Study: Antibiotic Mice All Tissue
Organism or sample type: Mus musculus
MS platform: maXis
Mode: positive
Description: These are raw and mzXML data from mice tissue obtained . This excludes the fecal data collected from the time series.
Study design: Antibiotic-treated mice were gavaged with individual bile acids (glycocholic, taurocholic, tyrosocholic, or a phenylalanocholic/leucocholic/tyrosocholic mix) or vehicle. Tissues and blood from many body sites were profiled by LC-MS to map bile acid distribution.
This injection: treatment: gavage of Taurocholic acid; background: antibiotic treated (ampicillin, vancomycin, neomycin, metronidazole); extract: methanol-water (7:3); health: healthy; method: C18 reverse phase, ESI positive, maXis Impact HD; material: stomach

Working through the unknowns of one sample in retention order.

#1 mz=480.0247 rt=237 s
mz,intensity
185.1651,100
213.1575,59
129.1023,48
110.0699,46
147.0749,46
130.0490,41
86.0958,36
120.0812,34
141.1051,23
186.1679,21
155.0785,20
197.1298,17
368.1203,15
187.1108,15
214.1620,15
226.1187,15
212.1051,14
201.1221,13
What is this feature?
Small ions: 147.0749 C5H11N2O3+, 120.0812 C8H10N+, 86.0958 C5H12N+.

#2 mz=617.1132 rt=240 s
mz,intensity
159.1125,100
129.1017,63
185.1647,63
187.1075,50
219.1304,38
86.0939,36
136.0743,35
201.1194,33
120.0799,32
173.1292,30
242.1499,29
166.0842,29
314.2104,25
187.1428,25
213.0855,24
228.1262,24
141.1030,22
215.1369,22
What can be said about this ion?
Small ions: 141.1030 C7H13N2O+.

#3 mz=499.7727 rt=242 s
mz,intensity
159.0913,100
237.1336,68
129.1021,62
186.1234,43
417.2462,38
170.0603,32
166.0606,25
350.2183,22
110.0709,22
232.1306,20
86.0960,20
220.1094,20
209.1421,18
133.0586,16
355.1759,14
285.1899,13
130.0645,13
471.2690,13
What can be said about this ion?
Small ions: 86.0960 C5H12N+.

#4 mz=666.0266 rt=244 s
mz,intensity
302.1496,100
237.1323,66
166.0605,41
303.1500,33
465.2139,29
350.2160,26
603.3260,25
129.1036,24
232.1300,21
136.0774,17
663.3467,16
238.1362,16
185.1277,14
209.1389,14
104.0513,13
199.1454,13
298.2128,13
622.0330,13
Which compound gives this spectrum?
Losses from the precursor: CO2 to 622.0330.

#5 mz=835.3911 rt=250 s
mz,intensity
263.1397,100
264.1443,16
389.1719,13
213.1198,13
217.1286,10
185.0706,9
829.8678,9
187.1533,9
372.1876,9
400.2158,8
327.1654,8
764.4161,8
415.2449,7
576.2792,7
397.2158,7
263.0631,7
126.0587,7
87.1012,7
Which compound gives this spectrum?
No annotation.

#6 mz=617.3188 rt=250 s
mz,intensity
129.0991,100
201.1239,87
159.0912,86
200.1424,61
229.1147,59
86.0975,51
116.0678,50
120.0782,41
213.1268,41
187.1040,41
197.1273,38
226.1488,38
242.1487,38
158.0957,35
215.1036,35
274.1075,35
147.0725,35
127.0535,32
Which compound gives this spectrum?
Small ions: 86.0975 C5H12N+.

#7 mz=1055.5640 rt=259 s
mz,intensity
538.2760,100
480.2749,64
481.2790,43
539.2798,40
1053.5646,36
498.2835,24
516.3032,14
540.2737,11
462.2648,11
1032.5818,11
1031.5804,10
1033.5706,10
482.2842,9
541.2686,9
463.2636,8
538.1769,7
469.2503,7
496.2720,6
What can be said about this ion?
Best ion formula, uncertain: C52H90N2NaO14S2+. The selected precursor is its M+2 isotope peak.

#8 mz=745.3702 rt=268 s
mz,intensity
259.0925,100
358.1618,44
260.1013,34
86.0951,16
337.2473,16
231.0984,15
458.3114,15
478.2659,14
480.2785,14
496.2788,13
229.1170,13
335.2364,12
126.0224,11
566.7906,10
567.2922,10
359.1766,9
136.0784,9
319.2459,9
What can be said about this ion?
Ranked ion formulas (unconfirmed): C43H57N2O5S2+ (score 0.23, explains 96%). Small ions: 86.0951 C5H12N+.

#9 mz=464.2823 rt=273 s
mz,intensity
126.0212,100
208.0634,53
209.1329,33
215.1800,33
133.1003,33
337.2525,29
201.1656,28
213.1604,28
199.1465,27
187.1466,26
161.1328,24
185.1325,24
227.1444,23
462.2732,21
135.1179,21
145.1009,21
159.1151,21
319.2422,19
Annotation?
Best ion formula, uncertain: C26H42NO4S+. Class: Steroids and steroid derivatives.
Peak formulas, by exact mass: m/z 126.0212 C2H8NO3S+; m/z 133.1003 C10H13+; m/z 135.1179 C10H15+; m/z 145.1009 C11H13+; m/z 159.1151 C12H15+; m/z 161.1328 C12H17+; m/z 185.1325 C14H17+; m/z 187.1466 C14H19+; m/z 199.1465 C15H19+; m/z 201.1656 C12H25S+; m/z 208.0634 C7H14NO4S+; m/z 209.1329 C16H17+; m/z 215.1800 C16H23+

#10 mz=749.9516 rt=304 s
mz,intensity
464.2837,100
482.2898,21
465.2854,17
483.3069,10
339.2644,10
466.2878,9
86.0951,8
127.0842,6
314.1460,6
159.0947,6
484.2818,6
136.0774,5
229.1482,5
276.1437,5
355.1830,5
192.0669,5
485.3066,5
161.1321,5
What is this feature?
Small ions: 161.1321 C12H17+, 86.0951 C5H12N+.

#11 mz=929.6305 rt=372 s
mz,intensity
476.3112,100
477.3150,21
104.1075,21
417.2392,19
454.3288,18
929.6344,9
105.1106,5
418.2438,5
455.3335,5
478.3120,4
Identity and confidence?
A weak lead: LPC O-14:0, C22H48NO6P, [2M+Na]+. Another ion of the same compound would help confirm this.
Peak formulas, by exact mass: m/z 104.1075 C5H14NO+; m/z 929.6344 C44H96N2NaO12P2+ precursor

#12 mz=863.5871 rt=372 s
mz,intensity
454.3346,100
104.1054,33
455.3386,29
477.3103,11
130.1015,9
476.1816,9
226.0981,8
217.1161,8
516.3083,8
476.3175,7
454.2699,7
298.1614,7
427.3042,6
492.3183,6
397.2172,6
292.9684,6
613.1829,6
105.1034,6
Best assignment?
Small ions: 105.1034 C4H13N2O+, 104.1054 C5H14NO+.

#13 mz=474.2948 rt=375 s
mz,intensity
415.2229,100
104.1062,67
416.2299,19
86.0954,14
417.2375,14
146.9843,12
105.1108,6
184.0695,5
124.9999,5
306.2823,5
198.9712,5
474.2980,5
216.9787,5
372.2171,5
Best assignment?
Probably LPC O-14:1, C22H46NO6P, as [M+Na]+.
Peak formulas, by exact mass: m/z 86.0954 C5H12N+; m/z 104.1062 C5H14NO+; m/z 146.9843 C4H4O4P+; m/z 415.2229 C19H37NaO6P+; m/z 417.2375 C19H39NaO6P+; m/z 474.2980 C22H46NNaO6P+ precursor

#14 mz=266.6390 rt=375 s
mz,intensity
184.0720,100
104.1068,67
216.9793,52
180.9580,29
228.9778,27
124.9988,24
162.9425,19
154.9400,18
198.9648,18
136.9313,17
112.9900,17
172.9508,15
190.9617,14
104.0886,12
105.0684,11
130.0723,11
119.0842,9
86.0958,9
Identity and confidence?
Unknown.

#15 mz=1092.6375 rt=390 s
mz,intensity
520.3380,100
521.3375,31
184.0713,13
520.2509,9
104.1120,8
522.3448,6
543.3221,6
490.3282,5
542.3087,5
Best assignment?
Best ion formula, uncertain: C56H97NNaO14P2+. Another ion of the same compound would help confirm this. Some main peaks are unassigned, so the spectrum may be mixed.

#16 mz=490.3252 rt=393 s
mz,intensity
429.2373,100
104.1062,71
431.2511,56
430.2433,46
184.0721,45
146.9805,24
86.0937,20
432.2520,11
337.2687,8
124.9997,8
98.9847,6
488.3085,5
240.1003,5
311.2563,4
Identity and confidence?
Best ion formula, uncertain: C25H49NO6P+.
Peak formulas, by exact mass: m/z 98.9847 H4O4P+; m/z 104.1062 C5H14NO+; m/z 124.9997 C2H6O4P+; m/z 184.0721 C5H15NO4P+; m/z 311.2563 C19H35O3+; m/z 431.2511 C22H40O6P+

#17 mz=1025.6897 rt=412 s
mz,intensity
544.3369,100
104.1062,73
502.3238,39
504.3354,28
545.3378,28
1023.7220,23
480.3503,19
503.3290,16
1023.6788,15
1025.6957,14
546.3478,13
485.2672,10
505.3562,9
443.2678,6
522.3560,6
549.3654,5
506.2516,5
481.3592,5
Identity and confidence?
Best ion formula, uncertain: C52H103N2O13P2+. Another ion of the same compound would help confirm this.
Peak formulas, by exact mass: m/z 104.1062 C5H14NO+; m/z 1025.6957 C52H103N2O13P2+ precursor

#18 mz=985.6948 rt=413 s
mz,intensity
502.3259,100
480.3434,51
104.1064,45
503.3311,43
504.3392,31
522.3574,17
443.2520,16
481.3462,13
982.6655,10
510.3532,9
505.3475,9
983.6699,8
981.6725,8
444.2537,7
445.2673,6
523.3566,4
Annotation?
A weak lead: LPC O-16:0, C24H52NO6P, [2M+Na]+. Another ion of the same compound would help confirm this.
Peak formulas, by exact mass: m/z 104.1064 C5H14NO+

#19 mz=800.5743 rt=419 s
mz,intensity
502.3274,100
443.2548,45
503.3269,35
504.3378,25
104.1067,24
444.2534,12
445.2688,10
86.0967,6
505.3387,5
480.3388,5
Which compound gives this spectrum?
Small ions: 104.1067 C5H14NO+, 86.0967 C5H12N+.

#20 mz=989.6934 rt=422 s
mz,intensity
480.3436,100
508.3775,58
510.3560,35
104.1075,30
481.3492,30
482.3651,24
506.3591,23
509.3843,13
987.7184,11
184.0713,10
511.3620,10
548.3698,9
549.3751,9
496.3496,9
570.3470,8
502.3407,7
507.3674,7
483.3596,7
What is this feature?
Small ions: 104.1075 C5H14NO+.

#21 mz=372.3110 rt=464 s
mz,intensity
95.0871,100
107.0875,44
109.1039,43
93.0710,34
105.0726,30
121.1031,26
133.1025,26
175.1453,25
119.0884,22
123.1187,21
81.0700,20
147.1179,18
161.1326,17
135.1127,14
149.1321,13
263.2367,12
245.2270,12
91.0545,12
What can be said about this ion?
The ion is C21H42NO4+. Some main peaks are unassigned, so the spectrum may be mixed.

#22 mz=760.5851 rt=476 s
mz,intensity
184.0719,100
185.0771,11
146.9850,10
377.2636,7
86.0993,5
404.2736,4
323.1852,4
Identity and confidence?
C42H83NO8P+; most likely C42H82NO8P as [M+H]+. No structure assigned. Class: Glycerophospholipids.
Peak formulas, by exact mass: m/z 146.9850 C4H4O4P+; m/z 184.0719 C5H15NO4P+; m/z 323.1852 C18H27O5+

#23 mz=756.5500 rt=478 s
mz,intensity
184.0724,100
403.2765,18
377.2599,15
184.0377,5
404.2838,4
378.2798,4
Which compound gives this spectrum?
Probably PC 34:3, C42H78NO8P, as [M+H]+.
Peak formulas, by exact mass: m/z 184.0724 C5H15NO4P+; m/z 378.2798 C26H36NO+

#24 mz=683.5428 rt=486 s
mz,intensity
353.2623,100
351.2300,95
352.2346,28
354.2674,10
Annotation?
The ion is C38H76NaO8+.

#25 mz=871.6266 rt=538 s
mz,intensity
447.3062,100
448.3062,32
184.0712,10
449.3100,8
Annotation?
Best ion formula, uncertain: C50H88NaO10+.
